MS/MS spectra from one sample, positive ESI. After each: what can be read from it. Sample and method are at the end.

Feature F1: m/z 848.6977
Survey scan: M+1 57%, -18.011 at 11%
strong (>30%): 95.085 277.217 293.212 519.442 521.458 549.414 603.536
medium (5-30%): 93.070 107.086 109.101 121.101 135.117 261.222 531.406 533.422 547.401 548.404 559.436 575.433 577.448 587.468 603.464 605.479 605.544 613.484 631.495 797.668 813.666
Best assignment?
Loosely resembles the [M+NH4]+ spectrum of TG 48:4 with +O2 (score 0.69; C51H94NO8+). Fragments with one fitting formula: 135.117 C10H15+, 121.101 C9H13+, 109.101 C8H13+, 107.086 C8H11+, 95.085 C7H11+, 93.070 C7H9+. Elutes at 9.0 min. Energy setting: 35.

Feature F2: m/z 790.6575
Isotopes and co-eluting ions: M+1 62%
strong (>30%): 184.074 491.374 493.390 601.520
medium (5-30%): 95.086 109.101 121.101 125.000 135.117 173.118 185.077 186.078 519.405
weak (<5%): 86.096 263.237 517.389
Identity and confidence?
Fragments with one fitting formula: 173.118 C9H17O3+, 135.117 C10H15+, 121.101 C9H13+, 109.101 C8H13+, 95.086 C7H11+. Elutes at 9.0 min. Energy setting: 35.

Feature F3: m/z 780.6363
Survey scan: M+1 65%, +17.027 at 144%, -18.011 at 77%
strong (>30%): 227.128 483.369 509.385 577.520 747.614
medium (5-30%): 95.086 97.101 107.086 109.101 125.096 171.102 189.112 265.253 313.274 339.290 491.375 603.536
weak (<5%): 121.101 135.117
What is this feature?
Likely formula C46H82O8 ([M+NH4]+, ion C46H86NO8+). (p = 0.80). Elutes at 9.0 min. Energy setting: 35.
Fragment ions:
  603.536 C39H71O4+ loss of C7H15NO4
  577.520 C37H69O4+
  509.385 C30H53O6+
  491.375 C30H51O5+
  483.369 C28H51O6+
  339.290 C21H39O3+
  313.274 C19H37O3+
  265.253 C18H33O+
  227.128 C12H19O4+
  189.112 C9H17O4+
  171.102 C9H15O3+
  135.117 C10H15+
  125.096 C8H13O+
  121.101 C9H13+
  109.101 C8H13+
  107.086 C8H11+
  97.101 C7H13+
  95.086 C7H11+

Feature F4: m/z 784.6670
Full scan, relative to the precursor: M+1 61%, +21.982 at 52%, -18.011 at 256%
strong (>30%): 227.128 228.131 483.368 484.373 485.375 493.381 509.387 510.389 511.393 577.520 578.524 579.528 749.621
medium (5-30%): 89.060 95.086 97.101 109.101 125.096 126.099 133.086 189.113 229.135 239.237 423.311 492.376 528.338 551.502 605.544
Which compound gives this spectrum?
Ion formula C46H90NO8+; adduct and structure open. This scan alone may not settle the call. Elutes at 9.0 min. Energy setting: 35.

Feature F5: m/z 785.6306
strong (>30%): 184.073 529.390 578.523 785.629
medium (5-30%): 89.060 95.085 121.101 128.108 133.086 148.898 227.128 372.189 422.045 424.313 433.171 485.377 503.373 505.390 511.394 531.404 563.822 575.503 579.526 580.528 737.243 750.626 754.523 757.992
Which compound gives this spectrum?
Fragments with one fitting formula: 121.101 C9H13+, 95.085 C7H11+, 89.060 C4H9O2+. Often a marker: 89.060 (polyethylene glycol unit); isomers are possible. Elutes at 9.0 min. Energy setting: 35.

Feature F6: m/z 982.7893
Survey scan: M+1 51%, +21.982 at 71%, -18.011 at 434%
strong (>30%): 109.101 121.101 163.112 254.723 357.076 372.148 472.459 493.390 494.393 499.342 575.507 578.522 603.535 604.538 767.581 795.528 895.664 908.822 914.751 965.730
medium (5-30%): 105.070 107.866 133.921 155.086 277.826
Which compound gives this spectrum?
Fragments with one fitting formula: 163.112 C11H15O+, 155.086 C12H11+, 121.101 C9H13+, 109.101 C8H13+, 105.070 C8H9+. Elutes at 9.0 min. Energy setting: 35.

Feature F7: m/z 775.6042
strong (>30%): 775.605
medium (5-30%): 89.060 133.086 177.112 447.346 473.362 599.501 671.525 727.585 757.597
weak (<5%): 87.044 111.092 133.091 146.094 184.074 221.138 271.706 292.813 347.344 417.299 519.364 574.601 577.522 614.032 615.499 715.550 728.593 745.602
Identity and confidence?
Fragments with one fitting formula: 111.092 C6H11N2+, 89.060 C4H9O2+, 87.044 C4H7O2+. Often a marker: 89.060 (polyethylene glycol unit); isomers are possible. The spectrum may be mixed. Elutes at 9.0 min. Energy setting: 35.

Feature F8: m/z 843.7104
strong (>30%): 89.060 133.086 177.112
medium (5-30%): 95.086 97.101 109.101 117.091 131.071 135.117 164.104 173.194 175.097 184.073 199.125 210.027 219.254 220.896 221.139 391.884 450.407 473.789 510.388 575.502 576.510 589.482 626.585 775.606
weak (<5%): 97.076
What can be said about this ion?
Fragments with one fitting formula: 135.117 C10H15+, 131.071 C6H11O3+, 117.091 C6H13O2+, 109.101 C8H13+, 97.101 C7H13+, 95.086 C7H11+, 89.060 C4H9O2+. Often a marker: 89.060 (polyethylene glycol unit); isomers are possible. The spectrum may be mixed. Elutes at 9.0 min. Energy setting: 35.

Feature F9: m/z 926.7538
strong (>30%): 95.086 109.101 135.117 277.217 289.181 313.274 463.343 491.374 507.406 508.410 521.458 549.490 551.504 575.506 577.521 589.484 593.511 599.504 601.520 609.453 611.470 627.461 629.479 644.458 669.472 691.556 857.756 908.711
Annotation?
Fragments with one fitting formula: 135.117 C10H15+, 109.101 C8H13+, 95.086 C7H11+. Elutes at 9.1 min. Energy setting: 35.

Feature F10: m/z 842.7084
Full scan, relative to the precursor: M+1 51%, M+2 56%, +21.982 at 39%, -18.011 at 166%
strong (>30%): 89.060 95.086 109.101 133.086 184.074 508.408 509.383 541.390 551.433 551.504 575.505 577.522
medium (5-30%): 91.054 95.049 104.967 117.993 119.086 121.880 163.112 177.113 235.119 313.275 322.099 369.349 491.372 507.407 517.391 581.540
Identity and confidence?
Fragments with one fitting formula: 163.112 C11H15O+, 119.086 C9H11+, 109.101 C8H13+, 95.086 C7H11+, 95.049 C6H7O+, 91.054 C7H7+, 89.060 C4H9O2+. Often a marker: 89.060 (polyethylene glycol unit); isomers are possible. Elutes at 9.1 min. Energy setting: 35.

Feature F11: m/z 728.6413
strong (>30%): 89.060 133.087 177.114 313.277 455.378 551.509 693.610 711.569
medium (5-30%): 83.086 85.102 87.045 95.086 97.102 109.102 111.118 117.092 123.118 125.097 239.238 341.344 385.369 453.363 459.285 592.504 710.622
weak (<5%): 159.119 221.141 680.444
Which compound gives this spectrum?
Ion formula C43H86NO7+; adduct and structure open. The spectrum may be mixed. Elutes at 9.1 min. Energy setting: 35.

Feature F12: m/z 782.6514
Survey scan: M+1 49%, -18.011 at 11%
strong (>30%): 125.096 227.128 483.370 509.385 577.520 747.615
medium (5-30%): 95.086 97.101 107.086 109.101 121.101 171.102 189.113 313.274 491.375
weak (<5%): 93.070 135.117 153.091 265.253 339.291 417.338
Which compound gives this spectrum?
Best ion formula, uncertain: C46H88NO8+. Elutes at 9.1 min. Energy setting: 35.
Fragment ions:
  747.615 C46H83O7+ loss of H2O + NH3
  577.520 C37H69O4+
  509.385 C30H53O6+
  483.370 C28H51O6+
  417.338 C27H45O3+
  339.291 C21H39O3+
  313.274 C19H37O3+
  265.253 C18H33O+
  227.128 C12H19O4+
  189.113 C9H17O4+
  171.102 C9H15O3+
  153.091 C9H13O2+
  135.117 C10H15+
  125.096 C8H13O+
  121.101 C9H13+
  109.101 C8H13+
  107.086 C8H11+
  97.101 C7H13+
  95.086 C7H11+
  93.070 C7H9+

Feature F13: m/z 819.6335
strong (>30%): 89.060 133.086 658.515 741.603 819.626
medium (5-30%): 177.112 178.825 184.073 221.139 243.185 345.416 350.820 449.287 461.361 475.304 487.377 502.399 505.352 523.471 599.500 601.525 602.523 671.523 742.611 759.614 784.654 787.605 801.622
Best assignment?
Losses from the precursor: H2O to 801.622, CH4O to 787.605. Fragments with one fitting formula: 89.060 C4H9O2+. Often a marker: 89.060 (polyethylene glycol unit); isomers are possible. Elutes at 9.1 min. Energy setting: 35.

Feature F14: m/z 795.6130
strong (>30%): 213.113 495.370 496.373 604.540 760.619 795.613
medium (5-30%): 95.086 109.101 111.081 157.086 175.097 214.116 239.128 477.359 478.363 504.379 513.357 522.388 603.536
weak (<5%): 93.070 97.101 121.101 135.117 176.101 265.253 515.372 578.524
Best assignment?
Best ion formula, uncertain: C48H84NaO7+. The spectrum may be mixed. Elutes at 9.1 min. Energy setting: 35.
Fragment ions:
  795.613 C48H84NaO7+ precursor
  603.536 C39H71O4+ loss of C9H13NaO3
  495.370 C29H51O6+
  477.359 C29H49O5+
  265.253 C18H33O+
  239.128 C13H19O4+
  213.113 C11H17O4+
  175.097 C8H15O4+
  157.086 C8H13O3+
  135.117 C10H15+
  121.101 C9H13+
  111.081 C7H11O+
  109.101 C8H13+
  97.101 C7H13+
  95.086 C7H11+
  93.070 C7H9+

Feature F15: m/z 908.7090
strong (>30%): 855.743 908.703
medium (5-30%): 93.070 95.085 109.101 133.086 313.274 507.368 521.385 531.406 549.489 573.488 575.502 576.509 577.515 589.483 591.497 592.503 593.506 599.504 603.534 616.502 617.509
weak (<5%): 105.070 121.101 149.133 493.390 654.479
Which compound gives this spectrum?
Fragments with one fitting formula: 149.133 C11H17+, 121.101 C9H13+, 109.101 C8H13+, 105.070 C8H9+, 95.085 C7H11+, 93.070 C7H9+. The spectrum may be mixed. Elutes at 9.1 min. Energy setting: 35.

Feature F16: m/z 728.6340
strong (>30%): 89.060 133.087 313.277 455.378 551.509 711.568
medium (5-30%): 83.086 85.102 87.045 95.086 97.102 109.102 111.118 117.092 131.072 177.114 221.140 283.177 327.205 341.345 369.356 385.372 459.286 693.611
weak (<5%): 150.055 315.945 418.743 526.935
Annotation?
Fragments with one fitting formula: 117.092 C6H13O2+, 111.118 C8H15+, 109.102 C8H13+, 97.102 C7H13+, 95.086 C7H11+, 89.060 C4H9O2+, 87.045 C4H7O2+, 85.102 C6H13+, 83.086 C6H11+. Often a marker: 89.060 (polyethylene glycol unit); isomers are possible. The spectrum may be mixed. Elutes at 9.1 min. Energy setting: 35.

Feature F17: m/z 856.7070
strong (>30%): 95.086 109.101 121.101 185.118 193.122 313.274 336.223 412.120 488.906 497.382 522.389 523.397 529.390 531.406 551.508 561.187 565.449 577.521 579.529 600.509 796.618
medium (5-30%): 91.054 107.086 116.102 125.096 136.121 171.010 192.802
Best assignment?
Fragments with one fitting formula: 125.096 C8H13O+, 121.101 C9H13+, 109.101 C8H13+, 107.086 C8H11+, 95.086 C7H11+, 91.054 C7H7+. Often a marker: 91.054 (benzyl or tropylium); isomers are possible. Elutes at 9.1 min. Energy setting: 35.

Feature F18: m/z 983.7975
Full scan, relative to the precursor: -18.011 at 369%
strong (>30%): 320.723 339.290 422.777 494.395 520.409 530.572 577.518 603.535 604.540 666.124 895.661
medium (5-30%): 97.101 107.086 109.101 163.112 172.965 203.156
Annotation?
Fragments with one fitting formula: 109.101 C8H13+, 107.086 C8H11+, 97.101 C7H13+. Elutes at 9.1 min. Energy setting: 35.

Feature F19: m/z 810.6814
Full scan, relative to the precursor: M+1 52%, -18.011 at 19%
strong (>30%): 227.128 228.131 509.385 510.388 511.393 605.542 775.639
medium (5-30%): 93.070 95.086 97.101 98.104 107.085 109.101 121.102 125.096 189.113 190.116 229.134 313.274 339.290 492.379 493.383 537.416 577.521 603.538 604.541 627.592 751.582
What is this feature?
Best ion formula, uncertain: C48H92NO8+. Elutes at 9.1 min. Energy setting: 35.

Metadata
MS platform: Obitrap ID-X Tribrid
Method: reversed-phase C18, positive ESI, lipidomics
Run type: pooled QC
Sample metadata: material: Bone
Dataset: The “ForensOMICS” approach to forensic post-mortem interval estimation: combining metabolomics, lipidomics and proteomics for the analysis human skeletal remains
